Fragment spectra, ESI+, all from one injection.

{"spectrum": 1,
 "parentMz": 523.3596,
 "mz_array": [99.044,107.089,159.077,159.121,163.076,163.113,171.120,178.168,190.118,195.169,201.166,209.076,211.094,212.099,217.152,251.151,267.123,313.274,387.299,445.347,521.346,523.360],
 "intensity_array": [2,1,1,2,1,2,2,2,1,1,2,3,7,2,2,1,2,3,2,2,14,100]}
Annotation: Tentative composition C28H52NaO7+. A better scan would help confirm this. Elutes at 467 s.

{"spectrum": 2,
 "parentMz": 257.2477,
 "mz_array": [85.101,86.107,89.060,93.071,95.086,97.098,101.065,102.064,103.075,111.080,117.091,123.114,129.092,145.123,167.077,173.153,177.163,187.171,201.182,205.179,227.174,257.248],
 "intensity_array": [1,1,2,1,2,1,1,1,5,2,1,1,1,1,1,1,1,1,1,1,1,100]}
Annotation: Likely formula C16H32O2 ([M+H]+, ion C16H33O2+). Class: Fatty Acyls. Estimated probability 0.83. Elutes at 458 s.
Ranked candidates for C16H32O2 [M+H]+: Methyl pentadecanoate, CCCCCCCCCCCCCCC(=O)OC (0.23) | Palmitic acid, CCCCCCCCCCCCCCCC(=O)O (0.03) | none of these (0.74)
Annotated peaks: m/z 85.101 C6H13+ (C10H20O2 lost) | m/z 93.071 C7H9+ (C9H24O2 lost) | m/z 95.086 C7H11+ (C9H22O2 lost) | m/z 103.075 C5H11O2+ (C11H22 lost) | m/z 111.080 C7H11O+ (C9H22O lost) | m/z 117.091 C6H13O2+ (C10H20 lost) | m/z 145.123 C8H17O2+ (C8H16 lost) | m/z 173.153 C10H21O2+ (C6H12 lost) | m/z 177.163 C13H21+ (C3H12O2 lost) | m/z 257.248 precursor

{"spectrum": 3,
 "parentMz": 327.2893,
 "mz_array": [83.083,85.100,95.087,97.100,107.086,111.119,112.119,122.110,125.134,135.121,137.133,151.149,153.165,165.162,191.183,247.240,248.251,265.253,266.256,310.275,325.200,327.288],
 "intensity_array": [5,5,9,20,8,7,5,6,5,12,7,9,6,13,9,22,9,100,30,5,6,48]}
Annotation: Likely formula C20H38O3 ([M+H]+, ion C20H39O3+). Estimated probability 0.83. Elutes at 470 s.
Annotated peaks: m/z 107.086 C8H11+ | m/z 137.133 C10H17+ (C10H22O3 lost) | m/z 151.149 C11H19+ (C9H20O3 lost) | m/z 165.162 C12H21+ (C8H18O3 lost) | m/z 247.240 C18H31+ (C2H8O3 lost) | m/z 265.253 C18H33O+ (C2H6O2 lost) | m/z 327.288 precursor

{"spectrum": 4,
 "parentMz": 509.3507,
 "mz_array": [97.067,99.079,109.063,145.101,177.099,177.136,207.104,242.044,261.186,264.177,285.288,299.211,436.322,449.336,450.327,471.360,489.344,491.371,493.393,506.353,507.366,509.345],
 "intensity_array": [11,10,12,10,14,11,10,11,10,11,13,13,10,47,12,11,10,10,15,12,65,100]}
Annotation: Precursor loses HF to 489.344. By mass alone: 145.101 C11H13+. Elutes at 463 s.

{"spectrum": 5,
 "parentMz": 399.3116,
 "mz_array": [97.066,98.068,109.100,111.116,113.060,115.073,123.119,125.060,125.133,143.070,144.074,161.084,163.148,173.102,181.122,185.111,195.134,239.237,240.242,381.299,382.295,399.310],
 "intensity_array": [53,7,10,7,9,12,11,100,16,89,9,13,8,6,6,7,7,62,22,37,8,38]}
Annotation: Likely formula C23H42O5 ([M+H]+, ion C23H43O5+). Estimated probability 0.82. Elutes at 466 s.
Annotated peaks: m/z 97.066 C6H9O+ | m/z 109.100 C8H13+ | m/z 111.116 C8H15+ | m/z 113.060 C6H9O2+ | m/z 125.060 C7H9O2+ | m/z 125.133 C9H17+ | m/z 143.070 C7H11O3+ | m/z 163.148 C12H19+ | m/z 181.122 C11H17O2+ | m/z 239.237 C16H31O+ (C7H12O4 lost) | m/z 381.299 C23H41O4+ (H2O lost) | m/z 399.310 precursor

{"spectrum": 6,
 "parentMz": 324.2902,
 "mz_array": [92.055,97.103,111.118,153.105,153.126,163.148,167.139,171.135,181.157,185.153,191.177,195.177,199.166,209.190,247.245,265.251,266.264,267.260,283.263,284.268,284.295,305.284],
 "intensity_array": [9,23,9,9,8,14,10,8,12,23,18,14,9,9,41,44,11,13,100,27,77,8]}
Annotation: Ion formula C20H38NO2+; adduct and structure open. A better scan would help confirm this. Estimated probability 0.92. Elutes at 466 s.
Annotated peaks: m/z 111.118 C8H15+ | m/z 153.126 C10H17O+ (C10H21NO lost) | m/z 163.148 C12H19+ (C8H19NO2 lost) | m/z 185.153 C11H21O2+ (C9H17N lost) | m/z 209.190 C14H25O+ (C6H13NO lost) | m/z 265.251 C18H33O+ (C2H5NO lost) | m/z 283.263 C18H35O2+ (C2H3N lost)

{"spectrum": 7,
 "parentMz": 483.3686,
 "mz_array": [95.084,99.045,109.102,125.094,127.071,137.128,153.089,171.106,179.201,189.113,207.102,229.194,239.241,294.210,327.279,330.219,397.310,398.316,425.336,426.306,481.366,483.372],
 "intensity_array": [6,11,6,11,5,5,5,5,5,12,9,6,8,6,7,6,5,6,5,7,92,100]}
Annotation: By mass alone: 109.102 C8H13+, 99.045 C5H7O2+. Elutes at 466 s.

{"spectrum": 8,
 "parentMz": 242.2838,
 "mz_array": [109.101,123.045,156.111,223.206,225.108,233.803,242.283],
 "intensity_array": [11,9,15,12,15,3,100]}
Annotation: Tentative composition C16H36N+. Elutes at 466 s.

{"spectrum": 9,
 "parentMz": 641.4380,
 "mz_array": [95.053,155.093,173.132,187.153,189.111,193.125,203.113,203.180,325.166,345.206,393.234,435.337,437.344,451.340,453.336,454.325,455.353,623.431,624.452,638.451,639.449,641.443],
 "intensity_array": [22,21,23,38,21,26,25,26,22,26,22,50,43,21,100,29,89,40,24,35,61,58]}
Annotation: Precursor loses H2O to 623.431. Elutes at 456 s.

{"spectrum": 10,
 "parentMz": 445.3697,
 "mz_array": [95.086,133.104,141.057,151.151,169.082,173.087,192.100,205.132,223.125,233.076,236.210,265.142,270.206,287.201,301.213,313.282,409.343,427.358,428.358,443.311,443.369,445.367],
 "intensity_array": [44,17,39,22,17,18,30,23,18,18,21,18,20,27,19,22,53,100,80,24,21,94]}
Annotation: Tentative composition C29H49O3+. A better scan would help confirm this. Some main peaks are unassigned, so the spectrum may be mixed. Elutes at 455 s.

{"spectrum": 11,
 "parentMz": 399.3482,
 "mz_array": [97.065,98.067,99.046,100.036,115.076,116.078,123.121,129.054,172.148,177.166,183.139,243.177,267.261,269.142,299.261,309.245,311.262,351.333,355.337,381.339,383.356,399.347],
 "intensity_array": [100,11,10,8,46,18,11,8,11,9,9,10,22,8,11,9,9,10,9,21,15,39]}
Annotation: Tentative composition C24H47O4+. Class: Fatty Acyls. Estimated probability 0.79. Elutes at 469 s.
Ranked candidates for C24H46O4 [M+H]+: 3-octadecanoyloxyhexanoic acid, CCCCCCCCCCCCCCCCCC(=O)OC(CCC)CC(=O)O (0.13) | none of these (0.87)
Annotated peaks: m/z 97.065 C6H9O+ | m/z 115.076 C6H11O2+ | m/z 129.054 C6H9O3+ | m/z 381.339 C24H45O3+ (H2O lost) | m/z 399.347 precursor

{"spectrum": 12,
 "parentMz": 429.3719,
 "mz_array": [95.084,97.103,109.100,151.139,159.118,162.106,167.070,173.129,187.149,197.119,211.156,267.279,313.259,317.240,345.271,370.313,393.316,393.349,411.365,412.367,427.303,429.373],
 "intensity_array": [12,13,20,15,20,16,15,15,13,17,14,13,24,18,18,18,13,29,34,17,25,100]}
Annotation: Ion formula C29H49O2+; adduct and structure open. Some main peaks are unassigned, so the spectrum may be mixed. Elutes at 456 s.

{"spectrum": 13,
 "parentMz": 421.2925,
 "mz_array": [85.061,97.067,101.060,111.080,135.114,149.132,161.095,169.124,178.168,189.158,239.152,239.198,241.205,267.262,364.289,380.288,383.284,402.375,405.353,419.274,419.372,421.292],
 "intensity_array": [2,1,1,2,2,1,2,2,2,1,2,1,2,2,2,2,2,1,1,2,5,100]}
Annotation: Ion formula C23H42NaO5+; adduct and structure open. This ion alone may not settle the call. Elutes at 466 s.

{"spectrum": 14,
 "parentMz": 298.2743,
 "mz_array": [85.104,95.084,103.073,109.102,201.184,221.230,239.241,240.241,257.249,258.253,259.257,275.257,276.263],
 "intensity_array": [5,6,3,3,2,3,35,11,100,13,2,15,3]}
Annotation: Ion formula C18H36NO2+; adduct and structure open. A better scan would help confirm this. Estimated probability 0.93. Elutes at 459 s.
Annotated peaks: m/z 257.249 C16H33O2+ (C2H3N lost)

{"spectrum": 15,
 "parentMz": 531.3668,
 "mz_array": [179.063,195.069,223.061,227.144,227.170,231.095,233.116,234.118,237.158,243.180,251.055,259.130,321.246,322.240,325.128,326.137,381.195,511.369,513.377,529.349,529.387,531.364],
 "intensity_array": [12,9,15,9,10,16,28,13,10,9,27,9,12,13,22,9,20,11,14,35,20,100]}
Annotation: Tentative composition C32H51O6+. A better scan would help confirm this. Elutes at 461 s.

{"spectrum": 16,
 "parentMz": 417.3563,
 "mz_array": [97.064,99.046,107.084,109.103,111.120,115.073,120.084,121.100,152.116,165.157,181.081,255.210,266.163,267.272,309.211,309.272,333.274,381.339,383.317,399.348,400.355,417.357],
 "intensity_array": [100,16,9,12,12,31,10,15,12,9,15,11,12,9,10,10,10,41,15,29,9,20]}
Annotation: Tentative composition C24H49O5+. Class: Fatty Acyls. Estimated probability 0.80. Elutes at 469 s.
Annotated peaks: m/z 97.064 C6H9O+ | m/z 121.100 C9H13+ | m/z 381.339 C24H45O3+ (2 H2O lost) | m/z 383.317 C23H43O4+ (CH6O lost) | m/z 399.348 C24H47O4+ (H2O lost) | m/z 417.357 precursor

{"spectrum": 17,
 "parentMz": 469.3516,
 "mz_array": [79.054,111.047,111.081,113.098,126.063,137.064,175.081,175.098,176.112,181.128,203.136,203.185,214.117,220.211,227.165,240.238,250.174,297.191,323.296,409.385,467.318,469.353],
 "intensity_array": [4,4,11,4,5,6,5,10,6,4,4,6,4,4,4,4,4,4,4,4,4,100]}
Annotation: Precursor loses C6H10O4 to 323.296. By mass alone: 111.081 C7H11O+, 79.054 C6H7+. Elutes at 462 s.

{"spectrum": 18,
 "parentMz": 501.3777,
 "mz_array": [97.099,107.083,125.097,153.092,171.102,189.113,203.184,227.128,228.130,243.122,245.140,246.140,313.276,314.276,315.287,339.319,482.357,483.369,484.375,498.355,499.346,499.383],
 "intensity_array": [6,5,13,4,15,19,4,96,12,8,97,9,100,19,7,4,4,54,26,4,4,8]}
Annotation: Tentative composition C28H53O7+. Elutes at 467 s.
Annotated peaks: m/z 125.097 C8H13O+ | m/z 171.102 C9H15O3+ | m/z 189.113 C9H17O4+ | m/z 227.128 C12H19O4+ | m/z 243.122 C12H19O5+ | m/z 313.276 C19H37O3+ (C9H16O4 lost) | m/z 315.287 C19H39O3+ (C9H14O4 lost) | m/z 483.369 C28H51O6+ (H2O lost)

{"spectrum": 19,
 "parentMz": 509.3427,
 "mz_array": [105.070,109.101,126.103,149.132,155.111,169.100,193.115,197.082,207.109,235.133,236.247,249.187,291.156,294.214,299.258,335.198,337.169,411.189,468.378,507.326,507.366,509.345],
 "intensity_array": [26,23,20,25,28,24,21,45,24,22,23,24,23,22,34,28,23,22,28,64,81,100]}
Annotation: By mass alone: 109.101 C8H13+, 105.070 C8H9+. Elutes at 456 s.

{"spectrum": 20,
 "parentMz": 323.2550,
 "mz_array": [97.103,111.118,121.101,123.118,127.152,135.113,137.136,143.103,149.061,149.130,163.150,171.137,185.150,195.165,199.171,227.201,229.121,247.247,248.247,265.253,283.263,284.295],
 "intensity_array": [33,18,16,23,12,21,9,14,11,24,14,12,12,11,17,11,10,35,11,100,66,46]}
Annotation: Tentative composition C20H35O3+. A better scan would help confirm this. Elutes at 465 s.

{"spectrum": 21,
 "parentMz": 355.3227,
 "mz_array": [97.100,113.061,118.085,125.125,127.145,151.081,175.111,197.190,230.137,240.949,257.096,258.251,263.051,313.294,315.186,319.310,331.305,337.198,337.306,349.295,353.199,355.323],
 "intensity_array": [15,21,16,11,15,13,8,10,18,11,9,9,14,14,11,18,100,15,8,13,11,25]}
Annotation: Tentative composition C22H43O3+. A better scan would help confirm this. Some main peaks are unassigned, so the spectrum may be mixed. Elutes at 465 s.

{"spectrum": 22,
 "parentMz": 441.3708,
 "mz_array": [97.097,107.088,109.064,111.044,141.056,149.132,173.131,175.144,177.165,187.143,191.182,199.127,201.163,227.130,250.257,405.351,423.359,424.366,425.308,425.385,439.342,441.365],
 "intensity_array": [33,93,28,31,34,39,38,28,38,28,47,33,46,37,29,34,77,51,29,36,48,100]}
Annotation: Precursor loses H2O to 423.359, 2 H2O to 405.351. Elutes at 457 s.

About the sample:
MS platform: maXis
Run type: blank
Study: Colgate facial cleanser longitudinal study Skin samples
Keywords: Facial cleanser, skin, temporal
